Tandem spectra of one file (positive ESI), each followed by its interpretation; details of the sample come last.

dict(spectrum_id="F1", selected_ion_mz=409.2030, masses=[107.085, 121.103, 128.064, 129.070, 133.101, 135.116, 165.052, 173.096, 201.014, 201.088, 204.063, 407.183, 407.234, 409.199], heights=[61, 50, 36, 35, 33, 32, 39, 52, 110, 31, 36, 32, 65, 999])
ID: Ion formula probably C23H30NaO5+. Observed at 425 s.

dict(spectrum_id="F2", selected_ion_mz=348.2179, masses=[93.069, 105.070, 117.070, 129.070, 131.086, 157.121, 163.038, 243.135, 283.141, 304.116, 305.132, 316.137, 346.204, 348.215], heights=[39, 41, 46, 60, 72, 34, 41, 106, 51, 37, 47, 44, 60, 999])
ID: The ion is C18H31NNaO4+. Another ion of the same compound would help confirm this. Observed at 431 s.

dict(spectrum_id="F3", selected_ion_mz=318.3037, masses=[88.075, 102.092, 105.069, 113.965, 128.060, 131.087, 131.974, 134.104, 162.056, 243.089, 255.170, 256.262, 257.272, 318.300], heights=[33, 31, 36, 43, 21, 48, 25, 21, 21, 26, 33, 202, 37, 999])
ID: Ion formula probably C18H40NO3+. Observed at 434 s.

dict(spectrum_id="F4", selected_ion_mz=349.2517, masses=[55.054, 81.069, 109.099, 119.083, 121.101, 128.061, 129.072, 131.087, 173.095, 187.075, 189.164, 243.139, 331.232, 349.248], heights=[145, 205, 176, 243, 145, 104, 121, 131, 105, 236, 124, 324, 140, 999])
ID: Small ions: 121.101 C9H13+, 55.054 C4H7+. Observed at 438 s.

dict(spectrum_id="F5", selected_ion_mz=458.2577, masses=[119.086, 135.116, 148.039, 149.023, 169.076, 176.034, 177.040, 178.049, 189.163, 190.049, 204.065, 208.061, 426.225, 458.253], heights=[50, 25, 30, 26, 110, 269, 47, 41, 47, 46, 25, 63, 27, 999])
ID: Small ions: 135.116 C10H15+, 119.086 C9H11+. Observed at 447 s.

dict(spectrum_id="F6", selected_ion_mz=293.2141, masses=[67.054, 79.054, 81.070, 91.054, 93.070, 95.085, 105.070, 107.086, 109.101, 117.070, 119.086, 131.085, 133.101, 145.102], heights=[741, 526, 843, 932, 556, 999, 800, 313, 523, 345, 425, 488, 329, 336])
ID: C18H29O3+; most likely C18H28O3 as [M+H]+. No structure assigned. Observed at 454 s.

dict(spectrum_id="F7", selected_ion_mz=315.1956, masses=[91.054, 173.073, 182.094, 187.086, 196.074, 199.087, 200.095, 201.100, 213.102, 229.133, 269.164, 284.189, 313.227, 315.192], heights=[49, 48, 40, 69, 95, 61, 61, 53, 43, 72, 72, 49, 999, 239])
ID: The ion is C18H28NaO3+. Another ion of the same compound would help confirm this. Much of the strong signal is not assigned to this ion. Observed at 455 s.

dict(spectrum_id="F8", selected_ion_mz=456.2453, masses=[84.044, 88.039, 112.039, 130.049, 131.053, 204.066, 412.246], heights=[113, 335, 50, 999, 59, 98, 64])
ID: Small ions: 130.049 C5H8NO3+, 88.039 C3H6NO2+, 84.044 C4H6NO+. Tentative formulas, best first: C23H38NO6S+ 0.55. Observed at 463 s.

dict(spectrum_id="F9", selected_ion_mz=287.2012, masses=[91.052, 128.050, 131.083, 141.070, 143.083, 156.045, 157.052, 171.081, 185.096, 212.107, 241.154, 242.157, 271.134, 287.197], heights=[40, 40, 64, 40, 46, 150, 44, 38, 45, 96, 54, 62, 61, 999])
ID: Ion formula probably C17H28NaO2+. Another ion of the same compound would help confirm this. Observed at 475 s.

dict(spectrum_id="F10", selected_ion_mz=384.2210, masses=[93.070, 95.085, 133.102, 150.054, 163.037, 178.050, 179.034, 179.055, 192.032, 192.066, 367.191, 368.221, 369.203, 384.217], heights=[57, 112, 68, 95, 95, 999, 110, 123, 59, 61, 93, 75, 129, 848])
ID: C23H30NO4+; most likely C23H29NO4 as [M+H]+. No structure assigned. Observed at 495 s.

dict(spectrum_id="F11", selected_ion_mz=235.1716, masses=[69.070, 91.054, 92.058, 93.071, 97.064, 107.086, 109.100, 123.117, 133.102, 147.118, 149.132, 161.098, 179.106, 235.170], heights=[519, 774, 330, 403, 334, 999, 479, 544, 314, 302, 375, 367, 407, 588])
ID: Precursor loses C4H8 to 179.106. C15H23O2+; most likely C15H22O2 as [M+H]+. No structure assigned. Observed at 500 s.
Possible structures for C15H22O2 [M+H]+ (probability): 0.27 Valerenic acid, CC(=CC1CCC(C)C2CCC(C)=C12)C(=O)O; 0.11 CC(C)=CCCC(C)=CCC1OC(=O)C=C1C; 0.04 3,7,11-trimethyldodeca-2,4,6,10-tetraenoic acid, CC(C)=CCCC(C)=CC=CC(C)=CC(=O)O; 0.58 something else

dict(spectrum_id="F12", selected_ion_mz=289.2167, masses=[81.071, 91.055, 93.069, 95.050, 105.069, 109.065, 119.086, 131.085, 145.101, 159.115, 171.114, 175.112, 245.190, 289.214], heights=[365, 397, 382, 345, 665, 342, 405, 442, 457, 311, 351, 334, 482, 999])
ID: Ion formula probably C19H29O2+. A better scan would help confirm this. Observed at 506 s.
Possible structures for C19H28O2 [M+H]+ (probability): 0.04 18-Methyl-19-nortestosterone, CCC12CCC3C4CCC(=O)C=C4CCC3C1CCC2O; 0.03 Normethandrone, CC1(O)CCC2C3CCC4=CC(=O)CCC4C3CCC21C; 0.03 CC12C=CC(=O)CC1CCC1C3CCCC3(CO)CCC12; 0.90 something else

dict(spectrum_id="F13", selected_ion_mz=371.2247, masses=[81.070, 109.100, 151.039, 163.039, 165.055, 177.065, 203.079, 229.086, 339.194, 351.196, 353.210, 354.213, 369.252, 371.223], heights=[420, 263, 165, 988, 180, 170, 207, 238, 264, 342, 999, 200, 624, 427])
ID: Precursor loses H2O to 353.210, CH4O to 339.194. C23H31O4+; most likely C23H30O4 as [M+H]+. No structure assigned. Observed at 507 s.

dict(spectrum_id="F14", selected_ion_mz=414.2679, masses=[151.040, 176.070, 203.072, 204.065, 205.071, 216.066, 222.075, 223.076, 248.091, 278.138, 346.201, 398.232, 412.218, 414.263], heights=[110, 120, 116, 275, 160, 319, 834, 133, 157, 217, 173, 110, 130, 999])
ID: Precursor loses C5H8 to 346.201. Ion formula probably C25H36NO4+. Observed at 522 s.
Possible structures for C25H35NO4 [M+H]+ (probability): 0.20 CC(C)=CCCC(C)=CCCC(C)=CCc1c(O)cc2c(c1O)CN(CCO)C2=O; 0.07 CCCCOc1c(OCC=C(C)CCC=C(C)C)c(=O)n(C)c2cc(OC)ccc12; 0.05 CCCCOc1c(OCC=C(C)CCC=C(C)C)c2ccc(OC)cc2n(C)c1=O; 0.04 CCCCn1c(=O)c(OCC=C(C)CCC=C(C)C)c(OC)c2ccc(OC)cc21; 0.04 CCCCOc1ccc2c(OC)c(OCC=C(C)CCC=C(C)C)c(=O)n(C)c2c1; 0.60 something else

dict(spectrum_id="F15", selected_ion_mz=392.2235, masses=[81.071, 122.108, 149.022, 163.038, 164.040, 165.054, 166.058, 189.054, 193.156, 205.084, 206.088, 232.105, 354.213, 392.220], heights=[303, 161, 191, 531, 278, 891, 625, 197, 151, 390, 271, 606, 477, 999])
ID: Ion formula probably C23H31NNaO3+. Another ion of the same compound would help confirm this. Observed at 533 s.

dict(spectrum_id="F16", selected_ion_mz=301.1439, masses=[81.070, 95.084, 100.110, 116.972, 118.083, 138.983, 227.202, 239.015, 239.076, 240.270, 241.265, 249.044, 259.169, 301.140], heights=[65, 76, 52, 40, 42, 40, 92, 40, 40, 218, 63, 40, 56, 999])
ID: Small ions: 81.070 C6H9+. Observed at 538 s.

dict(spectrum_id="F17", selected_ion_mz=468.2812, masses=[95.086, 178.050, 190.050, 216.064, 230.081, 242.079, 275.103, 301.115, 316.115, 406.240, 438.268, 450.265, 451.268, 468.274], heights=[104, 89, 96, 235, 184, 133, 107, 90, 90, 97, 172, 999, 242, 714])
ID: Precursor loses H2O to 450.265, CH2O to 438.268. Ion formula probably C28H38NO5+. Observed at 542 s.

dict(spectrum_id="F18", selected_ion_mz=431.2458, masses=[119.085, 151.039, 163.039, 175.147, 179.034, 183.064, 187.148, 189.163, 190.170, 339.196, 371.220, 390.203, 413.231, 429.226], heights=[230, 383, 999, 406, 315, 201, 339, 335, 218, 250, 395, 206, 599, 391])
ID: Precursor loses H2O to 413.231, C2H4O2 to 371.220. C25H35O6+; most likely C25H34O6 as [M+H]+. No structure assigned. Observed at 558 s.

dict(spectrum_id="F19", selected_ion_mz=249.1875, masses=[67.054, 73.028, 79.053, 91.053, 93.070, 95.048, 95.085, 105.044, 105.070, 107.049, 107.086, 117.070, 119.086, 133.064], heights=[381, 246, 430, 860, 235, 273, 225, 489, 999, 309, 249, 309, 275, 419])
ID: Tentatively the lipid FA 14:4 ethyl ester (C16H24O2, [M+H]+). Observed at 560 s.

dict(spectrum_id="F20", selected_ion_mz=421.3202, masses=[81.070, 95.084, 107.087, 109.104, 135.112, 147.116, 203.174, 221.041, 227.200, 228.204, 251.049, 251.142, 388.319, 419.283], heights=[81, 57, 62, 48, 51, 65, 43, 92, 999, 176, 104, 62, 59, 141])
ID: C22H45O7+; most likely C22H44O7 as [M+H]+. No structure assigned. Class: Fatty Acyls. Observed at 601 s.
Possible structures for C22H44O7 [M+H]+ (probability): 0.38 CCCCCCCCCCCC(=O)OCCOCCOCCOCCOCCO; 0.62 something else

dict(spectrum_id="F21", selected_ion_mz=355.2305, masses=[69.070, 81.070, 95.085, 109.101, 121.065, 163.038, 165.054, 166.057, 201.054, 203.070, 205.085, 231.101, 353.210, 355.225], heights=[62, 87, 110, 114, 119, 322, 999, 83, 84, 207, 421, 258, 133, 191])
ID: [M+H]+ of C23H30O3; probably CC(C)=CCCC(C)=CCCC1(C)C=Cc2c(O)cc(C)c(C=O)c2O1 or a near isomer. Observed at 602 s.

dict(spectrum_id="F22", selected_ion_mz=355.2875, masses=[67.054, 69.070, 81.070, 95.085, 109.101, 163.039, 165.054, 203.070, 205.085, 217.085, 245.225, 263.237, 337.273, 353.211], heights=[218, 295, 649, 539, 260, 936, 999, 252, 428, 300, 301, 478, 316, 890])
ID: Precursor loses H2O to 337.273. The ion is C21H39O4+. Observed at 609 s.

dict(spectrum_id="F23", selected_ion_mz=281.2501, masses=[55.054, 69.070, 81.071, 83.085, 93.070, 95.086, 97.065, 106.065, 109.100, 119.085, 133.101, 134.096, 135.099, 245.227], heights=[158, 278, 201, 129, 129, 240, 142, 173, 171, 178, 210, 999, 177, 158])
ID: The ion is C18H33O2+. Observed at 618 s.

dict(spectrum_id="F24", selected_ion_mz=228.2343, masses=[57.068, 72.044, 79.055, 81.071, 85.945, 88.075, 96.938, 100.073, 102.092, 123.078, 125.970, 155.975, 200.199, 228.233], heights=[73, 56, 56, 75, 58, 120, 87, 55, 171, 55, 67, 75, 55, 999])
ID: C14H30NO+; most likely C14H29NO as [M+H]+. No structure assigned. Observed at 622 s.

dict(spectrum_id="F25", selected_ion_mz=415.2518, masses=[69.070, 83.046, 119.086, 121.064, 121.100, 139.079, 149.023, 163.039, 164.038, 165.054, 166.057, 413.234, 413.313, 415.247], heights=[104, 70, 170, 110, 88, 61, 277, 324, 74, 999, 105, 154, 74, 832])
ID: C25H35O5+; most likely C25H34O5 as [M+H]+. No structure assigned. Observed at 623 s.

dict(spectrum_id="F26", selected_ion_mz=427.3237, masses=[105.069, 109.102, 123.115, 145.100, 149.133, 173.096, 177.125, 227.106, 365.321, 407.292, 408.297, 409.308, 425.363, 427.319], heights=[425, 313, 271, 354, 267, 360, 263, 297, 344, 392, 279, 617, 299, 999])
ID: Precursor loses H2O to 409.308. Ion formula probably C28H43O3+. Observed at 631 s.

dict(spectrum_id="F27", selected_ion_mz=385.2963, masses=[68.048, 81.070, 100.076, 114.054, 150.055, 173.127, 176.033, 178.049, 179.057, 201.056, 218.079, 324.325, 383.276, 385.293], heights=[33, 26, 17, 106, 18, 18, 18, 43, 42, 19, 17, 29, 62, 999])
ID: Ion formula probably C20H42NaO5+. Another ion of the same compound would help confirm this. Observed at 633 s.

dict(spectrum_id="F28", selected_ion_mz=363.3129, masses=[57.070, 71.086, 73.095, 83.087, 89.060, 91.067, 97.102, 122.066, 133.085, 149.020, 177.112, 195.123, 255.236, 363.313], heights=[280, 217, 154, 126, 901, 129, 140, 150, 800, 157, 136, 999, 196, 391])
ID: C20H43O5+; most likely C20H42O5 as [M+H]+. No structure assigned. Class: Organooxygen compounds. Observed at 634 s.
Possible structures for C20H42O5 [M+H]+ (probability): 0.38 3,6,9,12-Tetraoxatetracosan-1-ol, CCCCCCCCCCCCOCCOCCOCCOCCO; 0.03 2-[2-[2-[2-(2-methylundecoxy)ethoxy]ethoxy]ethoxy]ethanol, CCCCCCCCCC(C)COCCOCCOCCOCCO; 0.59 something else

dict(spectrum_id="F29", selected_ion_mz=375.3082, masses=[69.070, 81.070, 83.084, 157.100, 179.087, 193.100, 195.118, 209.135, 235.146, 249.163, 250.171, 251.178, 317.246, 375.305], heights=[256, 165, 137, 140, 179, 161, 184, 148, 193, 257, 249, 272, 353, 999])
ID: The ion is C28H39+. A better scan would help confirm this. Observed at 636 s.

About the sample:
Species: Stachybotrys
Instrument: Xevo G2 Q-Tof
Treatment: alanine
Data set: Stachybotrys at
Tags: spirolactans
